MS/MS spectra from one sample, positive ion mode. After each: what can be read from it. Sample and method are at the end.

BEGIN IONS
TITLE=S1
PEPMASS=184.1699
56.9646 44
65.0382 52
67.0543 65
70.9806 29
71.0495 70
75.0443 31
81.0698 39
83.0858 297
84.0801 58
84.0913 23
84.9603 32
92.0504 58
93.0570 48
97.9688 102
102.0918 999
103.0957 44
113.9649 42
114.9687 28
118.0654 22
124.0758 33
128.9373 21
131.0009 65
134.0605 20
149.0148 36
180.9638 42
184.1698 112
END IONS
Ion formula probably C11H22NO+. This spectrum alone may not be enough to confirm it. Retention time: 1058 s.
Fragment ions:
  184.1698: C11H22NO+ precursor
  102.0918: C5H12NO+ (C6H10 lost)
  84.0801: C5H10N+
  83.0858: C6H11+
  71.0495: C4H7O+
  67.0543: C5H7+
  65.0382: C5H5+

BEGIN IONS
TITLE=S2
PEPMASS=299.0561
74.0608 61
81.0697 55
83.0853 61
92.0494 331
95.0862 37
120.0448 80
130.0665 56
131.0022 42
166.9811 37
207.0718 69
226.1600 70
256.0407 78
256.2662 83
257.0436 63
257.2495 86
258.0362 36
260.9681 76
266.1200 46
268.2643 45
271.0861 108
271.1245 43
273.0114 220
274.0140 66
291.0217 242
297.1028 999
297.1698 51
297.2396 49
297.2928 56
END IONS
Fragments with one fitting formula: 92.0494 C6H6N+, 83.0853 C6H11+, 81.0697 C6H9+, 74.0608 C3H8NO+. No confident formula. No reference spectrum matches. Retention time: 1061 s.

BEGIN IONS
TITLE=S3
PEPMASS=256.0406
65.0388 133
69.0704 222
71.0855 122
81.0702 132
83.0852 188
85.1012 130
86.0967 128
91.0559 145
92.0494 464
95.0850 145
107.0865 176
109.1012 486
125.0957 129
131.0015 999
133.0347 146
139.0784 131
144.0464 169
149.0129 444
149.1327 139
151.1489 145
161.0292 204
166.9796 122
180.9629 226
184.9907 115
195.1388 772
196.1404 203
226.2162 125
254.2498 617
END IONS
Fragments with one fitting formula: 92.0494 C6H6N+, 81.0702 C6H9+, 69.0704 C5H9+, 65.0388 C5H5+. No confident formula. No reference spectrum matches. Retention time: 1062 s.

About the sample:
MS platform: maXis
Preparation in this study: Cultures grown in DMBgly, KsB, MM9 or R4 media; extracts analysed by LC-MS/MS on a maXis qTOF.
Run type: medium control
Medium: DMBgly
Study: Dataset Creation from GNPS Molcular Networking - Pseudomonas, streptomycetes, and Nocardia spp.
